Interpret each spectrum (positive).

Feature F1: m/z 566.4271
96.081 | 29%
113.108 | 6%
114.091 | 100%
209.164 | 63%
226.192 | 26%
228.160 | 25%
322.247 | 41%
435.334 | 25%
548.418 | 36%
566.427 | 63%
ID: [M+H]+ of C30H55N5O5; best candidate, uncertain: O=C1CCCCCNC(=O)CCCCCNC(=O)CCCCCNC(=O)CCCCCNC(=O)CCCCCN1. tR 189 s.
Peak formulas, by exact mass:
- m/z 96.081 C6H10N+
- m/z 113.108 C6H13N2+
- m/z 114.091 C6H12NO+
- m/z 209.164 C12H21N2O+
- m/z 226.192 C12H24N3O+
- m/z 228.160 C12H22NO3+
- m/z 435.334 C24H43N4O3+
- m/z 548.418 C30H54N5O4+ (H2O lost)
- m/z 566.427 precursor
Ranked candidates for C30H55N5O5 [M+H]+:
- O=C1CCCCCNC(=O)CCCCCNC(=O)CCCCCNC(=O)CCCCCNC(=O)CCCCCN1: 57%
- other: 43%

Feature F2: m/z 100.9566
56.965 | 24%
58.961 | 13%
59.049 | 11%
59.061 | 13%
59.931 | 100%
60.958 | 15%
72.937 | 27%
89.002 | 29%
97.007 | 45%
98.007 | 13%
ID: No annotation. tR 190 s.

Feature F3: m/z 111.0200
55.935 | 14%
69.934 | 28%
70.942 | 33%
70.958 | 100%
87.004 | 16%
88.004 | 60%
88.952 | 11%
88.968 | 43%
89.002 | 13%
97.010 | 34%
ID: Likely inorganic or metal-containing ion. This scan alone may not settle the call. tR 192 s.

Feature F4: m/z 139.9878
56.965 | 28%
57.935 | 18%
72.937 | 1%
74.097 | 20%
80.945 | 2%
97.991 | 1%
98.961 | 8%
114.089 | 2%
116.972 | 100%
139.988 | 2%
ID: Likely inorganic or metal-containing ion. tR 192 s.

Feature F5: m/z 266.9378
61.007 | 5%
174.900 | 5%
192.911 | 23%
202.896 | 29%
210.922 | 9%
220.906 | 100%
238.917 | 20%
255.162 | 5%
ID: Likely inorganic or metal-containing ion. tR 194 s.

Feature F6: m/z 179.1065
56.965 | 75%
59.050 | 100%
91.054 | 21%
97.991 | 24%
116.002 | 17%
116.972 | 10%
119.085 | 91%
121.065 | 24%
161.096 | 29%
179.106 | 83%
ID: Best ion formula, uncertain: C11H15O2+. Another ion of the same compound would help confirm this. tR 196 s.
Peak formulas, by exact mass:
- m/z 59.050 C3H7O+
- m/z 91.054 C7H7+ (C4H8O2 lost)
- m/z 119.085 C9H11+ (C2H4O2 lost)
- m/z 121.065 C8H9O+ (C3H6O lost)
- m/z 161.096 C11H13O+ (H2O lost)
- m/z 179.106 precursor

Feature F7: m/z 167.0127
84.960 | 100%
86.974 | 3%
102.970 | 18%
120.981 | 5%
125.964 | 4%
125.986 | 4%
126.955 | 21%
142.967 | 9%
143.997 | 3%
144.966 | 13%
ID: Likely inorganic or metal-containing ion. tR 197 s.

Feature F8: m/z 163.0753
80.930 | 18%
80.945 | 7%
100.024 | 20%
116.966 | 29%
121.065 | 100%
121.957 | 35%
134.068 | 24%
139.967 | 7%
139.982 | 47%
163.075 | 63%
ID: Ion formula C10H11O2+; adduct and structure open. This scan alone may not settle the call. Some main peaks are unassigned, so the spectrum may be mixed. tR 198 s.

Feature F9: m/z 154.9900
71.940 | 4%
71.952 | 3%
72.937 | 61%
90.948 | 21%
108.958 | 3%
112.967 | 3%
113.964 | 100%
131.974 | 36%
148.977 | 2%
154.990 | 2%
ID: Likely inorganic or metal-containing ion. tR 198 s.

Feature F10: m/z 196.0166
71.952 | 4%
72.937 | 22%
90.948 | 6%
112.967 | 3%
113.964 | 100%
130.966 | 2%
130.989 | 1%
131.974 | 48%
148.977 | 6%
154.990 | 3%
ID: Likely inorganic or metal-containing ion. tR 199 s.

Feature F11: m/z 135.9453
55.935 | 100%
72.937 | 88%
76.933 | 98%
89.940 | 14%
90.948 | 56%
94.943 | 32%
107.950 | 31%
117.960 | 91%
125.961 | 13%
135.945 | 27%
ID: Likely inorganic or metal-containing ion. tR 200 s.

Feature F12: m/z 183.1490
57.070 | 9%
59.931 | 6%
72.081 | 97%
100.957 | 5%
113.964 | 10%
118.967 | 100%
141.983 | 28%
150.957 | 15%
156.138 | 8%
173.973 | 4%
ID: Best ion formula, uncertain: C10H19N2O+. Some main peaks are unassigned, so the spectrum may be mixed. tR 201 s.

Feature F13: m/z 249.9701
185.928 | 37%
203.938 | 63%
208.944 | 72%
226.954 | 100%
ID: Likely inorganic or metal-containing ion. tR 203 s.

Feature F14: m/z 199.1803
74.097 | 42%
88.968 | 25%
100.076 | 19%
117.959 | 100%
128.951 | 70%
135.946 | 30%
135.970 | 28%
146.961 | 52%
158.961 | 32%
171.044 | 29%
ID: Likely inorganic or metal-containing ion. tR 204 s.

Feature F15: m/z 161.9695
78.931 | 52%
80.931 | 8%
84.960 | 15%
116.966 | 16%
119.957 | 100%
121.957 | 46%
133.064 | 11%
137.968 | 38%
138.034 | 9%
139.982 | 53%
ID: Likely inorganic or metal-containing ion. tR 208 s.

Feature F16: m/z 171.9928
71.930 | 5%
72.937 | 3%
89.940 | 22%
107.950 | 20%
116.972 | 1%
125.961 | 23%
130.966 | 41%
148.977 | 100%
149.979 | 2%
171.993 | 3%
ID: Likely inorganic or metal-containing ion. tR 209 s.

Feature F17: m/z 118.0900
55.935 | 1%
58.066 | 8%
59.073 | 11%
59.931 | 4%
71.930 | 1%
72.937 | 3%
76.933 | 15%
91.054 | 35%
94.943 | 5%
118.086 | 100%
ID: Not annotated. tR 212 s.

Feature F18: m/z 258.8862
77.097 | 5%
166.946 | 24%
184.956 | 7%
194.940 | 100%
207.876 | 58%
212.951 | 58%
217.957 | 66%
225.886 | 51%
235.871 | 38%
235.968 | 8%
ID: Likely inorganic or metal-containing ion. tR 213 s.

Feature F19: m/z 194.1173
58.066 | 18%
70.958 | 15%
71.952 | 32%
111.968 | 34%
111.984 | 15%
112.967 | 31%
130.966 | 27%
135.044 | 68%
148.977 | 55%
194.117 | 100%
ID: [M]+ of C11H16NO2; best candidate, uncertain: (4-carboxyphenyl)methyl-trimethylazanium, C[N+](C)(C)Cc1ccc(C(=O)O)cc1. Some main peaks are unassigned, so the spectrum may be mixed. tR 215 s.

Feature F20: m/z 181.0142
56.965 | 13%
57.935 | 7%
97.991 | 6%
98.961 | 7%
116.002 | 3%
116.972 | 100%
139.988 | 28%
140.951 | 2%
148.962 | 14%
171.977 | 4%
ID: Likely inorganic or metal-containing ion. tR 217 s.

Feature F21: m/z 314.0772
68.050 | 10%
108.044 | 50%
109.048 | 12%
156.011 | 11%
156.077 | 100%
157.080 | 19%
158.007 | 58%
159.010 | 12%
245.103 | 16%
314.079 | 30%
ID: Unassigned. tR 217 s.

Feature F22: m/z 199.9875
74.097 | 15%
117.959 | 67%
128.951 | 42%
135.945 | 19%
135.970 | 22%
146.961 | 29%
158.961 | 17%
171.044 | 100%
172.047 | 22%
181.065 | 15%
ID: Likely inorganic or metal-containing ion. tR 218 s.

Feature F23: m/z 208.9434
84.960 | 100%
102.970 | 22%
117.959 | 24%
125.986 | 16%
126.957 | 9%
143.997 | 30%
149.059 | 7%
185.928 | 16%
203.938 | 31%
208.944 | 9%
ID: Likely inorganic or metal-containing ion. tR 218 s.

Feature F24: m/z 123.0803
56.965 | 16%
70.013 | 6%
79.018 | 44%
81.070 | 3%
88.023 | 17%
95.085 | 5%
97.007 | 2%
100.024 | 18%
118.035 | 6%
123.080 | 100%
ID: C8H11O+; most likely C8H10O as [M+H]+. No structure assigned. tR 221 s.

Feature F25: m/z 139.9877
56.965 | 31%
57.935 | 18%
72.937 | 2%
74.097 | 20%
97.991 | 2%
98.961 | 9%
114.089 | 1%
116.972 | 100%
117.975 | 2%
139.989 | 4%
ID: Likely inorganic or metal-containing ion. tR 222 s.

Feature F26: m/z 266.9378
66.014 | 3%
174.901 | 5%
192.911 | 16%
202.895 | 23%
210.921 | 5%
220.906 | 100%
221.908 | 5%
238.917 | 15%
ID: Likely inorganic or metal-containing ion. tR 224 s.

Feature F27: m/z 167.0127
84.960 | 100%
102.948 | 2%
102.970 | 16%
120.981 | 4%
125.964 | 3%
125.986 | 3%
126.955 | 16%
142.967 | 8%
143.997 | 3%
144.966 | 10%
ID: Likely inorganic or metal-containing ion. tR 227 s.

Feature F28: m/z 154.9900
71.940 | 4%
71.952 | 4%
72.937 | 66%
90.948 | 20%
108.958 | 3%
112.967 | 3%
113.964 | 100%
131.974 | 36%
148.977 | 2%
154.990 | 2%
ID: Likely inorganic or metal-containing ion. tR 231 s.

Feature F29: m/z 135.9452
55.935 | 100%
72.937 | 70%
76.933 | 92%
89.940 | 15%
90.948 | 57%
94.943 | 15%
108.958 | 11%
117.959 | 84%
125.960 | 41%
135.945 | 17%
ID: Likely inorganic or metal-containing ion. tR 233 s.

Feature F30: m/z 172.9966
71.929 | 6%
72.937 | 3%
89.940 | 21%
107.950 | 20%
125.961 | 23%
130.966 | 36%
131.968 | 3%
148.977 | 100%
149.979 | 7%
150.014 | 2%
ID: Likely inorganic or metal-containing ion. tR 233 s.

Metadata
Species named by the depositors: Mus musculus
MS platform: Q Exactive
Preparation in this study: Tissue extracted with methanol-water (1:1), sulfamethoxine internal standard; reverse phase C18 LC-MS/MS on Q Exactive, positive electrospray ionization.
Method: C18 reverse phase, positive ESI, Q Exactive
Dataset: ABX 3D Mouse Plates 17-21
